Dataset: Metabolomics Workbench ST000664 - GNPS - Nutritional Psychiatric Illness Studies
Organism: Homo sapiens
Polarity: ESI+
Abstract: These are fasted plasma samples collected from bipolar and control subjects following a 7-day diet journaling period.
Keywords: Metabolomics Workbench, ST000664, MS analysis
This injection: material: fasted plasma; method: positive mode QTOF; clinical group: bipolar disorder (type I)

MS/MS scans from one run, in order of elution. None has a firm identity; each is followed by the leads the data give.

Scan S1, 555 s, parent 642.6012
341.305=28 "C21H41O3+"|607.565=100 "C39H75O4+"|642.607=16 "C39H80NO5+ precursor"
Annotation: Tentative composition C39H80NO5+.

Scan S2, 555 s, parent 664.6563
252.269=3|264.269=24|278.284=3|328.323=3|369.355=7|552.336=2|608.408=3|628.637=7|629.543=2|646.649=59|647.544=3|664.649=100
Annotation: Mass differences fit H2O to 646.649, 2 H2O to 628.637. Formula candidates: C43H86NO3+, score 0.95. Top candidate: [M+H]+ of C43H85NO3. If C43H86NO3+: peaks explained: 646.649 C43H84NO2+, 628.637 C43H82NO+, 328.323 C20H42NO2+, 278.284 C19H36N+, 264.269 C18H34N+, 252.269 C17H34N+. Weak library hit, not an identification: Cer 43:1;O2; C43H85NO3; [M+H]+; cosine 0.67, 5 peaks.

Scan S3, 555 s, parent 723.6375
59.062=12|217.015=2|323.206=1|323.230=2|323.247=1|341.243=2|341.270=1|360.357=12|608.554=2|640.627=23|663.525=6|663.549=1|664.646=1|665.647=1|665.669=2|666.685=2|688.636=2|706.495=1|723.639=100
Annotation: Tentative composition C47H83N2O3+. Another ion of the same compound would help confirm this.
